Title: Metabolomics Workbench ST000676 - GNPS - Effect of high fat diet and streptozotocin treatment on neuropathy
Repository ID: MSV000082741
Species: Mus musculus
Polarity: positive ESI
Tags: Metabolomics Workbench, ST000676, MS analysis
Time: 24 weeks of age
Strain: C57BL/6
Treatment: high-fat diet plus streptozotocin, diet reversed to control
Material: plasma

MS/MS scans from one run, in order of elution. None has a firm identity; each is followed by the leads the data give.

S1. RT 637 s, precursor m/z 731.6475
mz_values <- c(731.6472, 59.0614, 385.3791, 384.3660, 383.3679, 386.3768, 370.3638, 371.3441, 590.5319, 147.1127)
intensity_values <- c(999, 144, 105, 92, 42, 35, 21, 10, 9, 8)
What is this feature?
Candidate ion formulas, none certain: C49H83N2O2+ (score 0.11, explains 92%). Fragments with one fitting formula: 59.0614 C2H7N2+.

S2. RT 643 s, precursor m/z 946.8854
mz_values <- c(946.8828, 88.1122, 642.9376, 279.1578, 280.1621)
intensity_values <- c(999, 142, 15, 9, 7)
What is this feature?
Ion formula probably C60H116NO6+. Estimated probability 0.64.
Annotated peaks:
946.8828 = precursor
279.1578 = C16H23O4+

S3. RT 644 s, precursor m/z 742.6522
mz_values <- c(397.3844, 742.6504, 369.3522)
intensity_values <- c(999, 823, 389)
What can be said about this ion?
[M+NH4]+ of C51H80O2; probably SE 29:1/22:6, CCC=CCC=CCC=CCC=CCC=CCC=CCCC(=O)OC1CCC2(C)C(=CCC3C2CCC2(C)C(C(C)CCC(CC)C(C)C)CCC32)C1 or a near isomer. Likely class: Steroids and steroid derivatives. Estimated probability 0.71.
Annotated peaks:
742.6504 = precursor
397.3844 = C29H49+
369.3522 = C27H45+
Ranked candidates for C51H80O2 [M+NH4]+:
SE 29:1/22:6, CCC=CCC=CCC=CCC=CCC=CCC=CCCC(=O)OC1CCC2(C)C(=CCC3C2CCC2(C)C(C(C)CCC(CC)C(C)C)CCC32)C1, p=0.71
other, p=0.29

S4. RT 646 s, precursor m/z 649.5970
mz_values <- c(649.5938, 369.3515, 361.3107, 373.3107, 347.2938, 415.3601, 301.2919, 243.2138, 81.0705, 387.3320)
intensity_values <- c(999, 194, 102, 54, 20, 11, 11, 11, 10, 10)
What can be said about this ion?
Tentatively the lipid CE 18:2 (C45H76O2, [M+H]+). Estimated probability 0.55.
Annotated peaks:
649.5938 = precursor
373.3107 = C25H41O2+
369.3515 = C27H45+
361.3107 = C24H41O2+
347.2938 = C23H39O2+
81.0705 = C6H9+

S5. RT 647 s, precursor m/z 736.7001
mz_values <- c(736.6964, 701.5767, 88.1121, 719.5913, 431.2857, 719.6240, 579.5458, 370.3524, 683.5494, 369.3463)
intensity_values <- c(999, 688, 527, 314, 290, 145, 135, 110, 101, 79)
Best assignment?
Composition C50H90NO2+; not identified further. This scan alone may not settle the call.

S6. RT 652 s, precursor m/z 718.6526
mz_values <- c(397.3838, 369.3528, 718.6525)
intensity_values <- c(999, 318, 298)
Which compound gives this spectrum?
[M+NH4]+ of C49H80O2; a weak lead is SE 29:1/20:4, CCC=CCC=CCC=CCC=CCCCCCCC(=O)OC1CCC2(C)C(=CCC3C2CCC2(C)C(C(C)CCC(CC)C(C)C)CCC32)C1 or something close to it. Likely class: Steroids and steroid derivatives. Estimated probability 0.62.
Annotated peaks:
718.6525 = precursor
397.3838 = C29H49+
369.3528 = C27H45+
Ranked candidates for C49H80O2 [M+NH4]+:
SE 29:1/20:4, CCC=CCC=CCC=CCC=CCCCCCCC(=O)OC1CCC2(C)C(=CCC3C2CCC2(C)C(C(C)CCC(CC)C(C)C)CCC32)C1, p=0.62
CCCCCC=CC=CC=CC=CCCCCCCCC(=O)OC1CCC2(C)C(=CCC3C2CCC2(C)C(C(C)CCC(C)C(C)C)CCC32)C1, p=0.03
other, p=0.35

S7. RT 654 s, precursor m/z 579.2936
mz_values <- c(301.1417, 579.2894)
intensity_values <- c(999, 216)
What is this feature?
Ion formula probably C32H44NaO8+. This scan alone may not settle the call. Estimated probability 0.85.

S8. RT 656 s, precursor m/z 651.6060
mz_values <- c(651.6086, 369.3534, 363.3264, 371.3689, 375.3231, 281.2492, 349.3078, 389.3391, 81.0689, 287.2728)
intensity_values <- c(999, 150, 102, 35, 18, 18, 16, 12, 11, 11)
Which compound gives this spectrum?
Tentatively the lipid CE 18:1 (C45H78O2, [M+H]+). Estimated probability 0.58.
Annotated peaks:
651.6086 = precursor
389.3391 = C26H45O2+
375.3231 = C25H43O2+
371.3689 = C27H47+
369.3534 = C27H45+
363.3264 = C24H43O2+
349.3078 = C23H41O2+
287.2728 = C21H35+
81.0689 = C6H9+

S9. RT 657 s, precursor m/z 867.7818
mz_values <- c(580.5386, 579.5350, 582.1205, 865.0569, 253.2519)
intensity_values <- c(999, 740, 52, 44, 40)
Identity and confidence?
Ion formula probably C55H104NaO5+.
Annotated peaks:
253.2519 = C17H33O+

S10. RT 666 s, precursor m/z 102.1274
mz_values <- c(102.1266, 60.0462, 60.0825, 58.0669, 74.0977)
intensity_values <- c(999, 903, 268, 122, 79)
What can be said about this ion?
Ion formula probably C6H16N+. May be an in-source fragment. Some main peaks are unassigned, so the spectrum may be mixed.

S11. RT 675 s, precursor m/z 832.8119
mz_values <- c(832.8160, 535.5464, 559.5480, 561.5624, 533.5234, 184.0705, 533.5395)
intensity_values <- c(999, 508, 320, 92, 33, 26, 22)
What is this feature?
Ion formula probably C54H106NO4+. Another ion of the same compound would help confirm this. Estimated probability 0.52.
Annotated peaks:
832.8160 = precursor
561.5624 = C38H73O2+
559.5480 = C38H71O2+
535.5464 = C36H71O2+
533.5234 = C36H69O2+

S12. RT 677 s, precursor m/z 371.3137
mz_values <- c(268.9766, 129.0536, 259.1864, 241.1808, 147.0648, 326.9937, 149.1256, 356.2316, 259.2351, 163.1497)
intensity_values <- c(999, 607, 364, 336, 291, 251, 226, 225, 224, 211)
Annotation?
Ion formula probably C22H43O4+. This scan alone may not settle the call.

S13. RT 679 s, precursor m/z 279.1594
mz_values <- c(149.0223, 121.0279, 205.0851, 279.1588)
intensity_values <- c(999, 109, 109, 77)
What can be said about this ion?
[M+H]+ of C16H22O4; a weak lead is Dibutyl phthalate, CCCCOC(=O)c1ccccc1C(=O)OCCCC or something close to it. Likely class: Benzene and substituted derivatives. Estimated probability 0.53.
Annotated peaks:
279.1588 = precursor
205.0851 = C12H13O3+
149.0223 = C8H5O3+
121.0279 = C7H5O2+
Ranked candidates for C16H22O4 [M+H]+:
Octyl hydrogen phthalate, CCCCCCCCOC(=O)c1ccccc1C(=O)O, p=0.30
Dibutyl phthalate, CCCCOC(=O)c1ccccc1C(=O)OCCCC, p=0.11
Diisobutyl phthalate, CC(C)COC(=O)c1ccccc1C(=O)OCC(C)C, p=0.05
other, p=0.54

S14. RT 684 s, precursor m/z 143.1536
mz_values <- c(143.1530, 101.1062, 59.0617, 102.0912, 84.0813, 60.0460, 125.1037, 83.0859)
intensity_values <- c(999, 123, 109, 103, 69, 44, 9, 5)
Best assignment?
Likely formula C8H18N2 ([M+H]+, ion C8H19N2+). Likely class: Organonitrogen compounds. Estimated probability 0.87.
Annotated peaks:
143.1530 = precursor
101.1062 = C5H13N2+
84.0813 = C5H10N+
83.0859 = C6H11+
59.0617 = C2H7N2+
Ranked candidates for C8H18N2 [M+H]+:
N,N'-di(propan-2-yl)ethene-1,2-diamine, CC(C)NC=CNC(C)C, p=0.06
N,N'-di(propan-2-yl)ethanimidamide, CC(=NC(C)C)NC(C)C, p=0.06
other, p=0.88

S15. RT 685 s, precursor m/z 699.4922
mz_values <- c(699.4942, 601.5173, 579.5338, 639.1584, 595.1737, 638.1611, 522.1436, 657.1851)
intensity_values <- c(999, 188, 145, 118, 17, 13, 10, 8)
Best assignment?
Likely formula C37H73O8P ([M+Na]+, ion C37H73NaO8P+). Likely class: Glycerophospholipids. Estimated probability 0.81.
Annotated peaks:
699.4942 = precursor
601.5173 = C37H70NaO4+
579.5338 = C35H72NaO4+

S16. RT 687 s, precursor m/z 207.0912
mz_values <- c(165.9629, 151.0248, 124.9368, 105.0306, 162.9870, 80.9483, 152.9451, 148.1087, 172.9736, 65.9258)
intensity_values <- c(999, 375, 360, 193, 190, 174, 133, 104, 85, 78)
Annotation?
Reads as calcium adduct ion (CaC8H18NONa+). Estimated probability 0.67.

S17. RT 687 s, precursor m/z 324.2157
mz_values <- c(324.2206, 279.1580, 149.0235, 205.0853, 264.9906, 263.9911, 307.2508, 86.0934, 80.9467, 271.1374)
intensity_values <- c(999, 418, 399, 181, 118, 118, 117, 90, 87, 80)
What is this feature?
Ion formula probably C18H30NO4+. This scan alone may not settle the call.

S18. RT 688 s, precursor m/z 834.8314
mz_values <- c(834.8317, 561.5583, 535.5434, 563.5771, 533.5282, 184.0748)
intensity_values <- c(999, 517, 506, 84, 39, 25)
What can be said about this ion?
Ion formula probably C54H108NO4+. Likely class: Fatty Acyls. Estimated probability 0.63.
Annotated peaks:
834.8317 = precursor
563.5771 = C38H75O2+
561.5583 = C38H73O2+
535.5434 = C36H71O2+
533.5282 = C36H69O2+

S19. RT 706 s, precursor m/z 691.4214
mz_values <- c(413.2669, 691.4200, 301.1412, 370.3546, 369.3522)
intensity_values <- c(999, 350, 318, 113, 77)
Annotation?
Composition C40H60NaO8+; not identified further. This scan alone may not settle the call. Estimated probability 0.91.
Annotated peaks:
691.4200 = precursor
369.3522 = C27H45+

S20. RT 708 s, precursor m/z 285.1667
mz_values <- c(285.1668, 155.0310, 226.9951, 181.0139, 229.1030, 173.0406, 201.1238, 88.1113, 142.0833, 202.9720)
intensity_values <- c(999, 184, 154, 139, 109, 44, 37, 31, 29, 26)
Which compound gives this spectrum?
Mass differences fit C4H8 to 229.1030. Fragments with one fitting formula: 88.1113 C5H14N+.

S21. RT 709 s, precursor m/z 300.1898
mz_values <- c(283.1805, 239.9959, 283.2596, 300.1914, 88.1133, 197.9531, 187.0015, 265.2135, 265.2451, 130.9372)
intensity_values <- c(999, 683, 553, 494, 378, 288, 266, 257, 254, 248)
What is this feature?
Not annotated.

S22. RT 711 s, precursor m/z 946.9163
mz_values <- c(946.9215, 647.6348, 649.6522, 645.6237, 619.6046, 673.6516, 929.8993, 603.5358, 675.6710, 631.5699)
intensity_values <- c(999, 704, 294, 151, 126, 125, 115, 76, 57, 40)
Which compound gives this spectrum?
Ion formula probably C61H120NO5+.
Annotated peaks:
946.9215 = precursor
673.6516 = C45H85O3+
649.6522 = C43H85O3+
647.6348 = C43H83O3+
619.6046 = C41H79O3+

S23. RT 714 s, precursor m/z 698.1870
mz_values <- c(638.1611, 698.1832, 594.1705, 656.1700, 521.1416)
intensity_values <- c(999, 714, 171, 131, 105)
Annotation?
Mass differences fit C2H2O to 656.1700, C2H4O2 to 638.1611.

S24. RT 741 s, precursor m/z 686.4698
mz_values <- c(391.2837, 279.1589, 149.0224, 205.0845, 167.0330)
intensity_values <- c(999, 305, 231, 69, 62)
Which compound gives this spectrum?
Candidate ion formulas, none certain: C40H64NO8+ (score 0.11, explains 100%).

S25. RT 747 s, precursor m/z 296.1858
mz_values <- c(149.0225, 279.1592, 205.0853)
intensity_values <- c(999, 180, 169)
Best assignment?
[M+NH4]+ of C16H22O4; probably Dibutyl phthalate, CCCCOC(=O)c1ccccc1C(=O)OCCCC or a near isomer. Likely class: Benzene and substituted derivatives. Estimated probability 0.90.
Annotated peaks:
279.1592 = C16H23O4+
149.0225 = C8H5O3+
Ranked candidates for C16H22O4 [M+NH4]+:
Dibutyl phthalate, CCCCOC(=O)c1ccccc1C(=O)OCCCC, p=0.45
Diisobutyl phthalate, CC(C)COC(=O)c1ccccc1C(=O)OCC(C)C, p=0.03
other, p=0.52
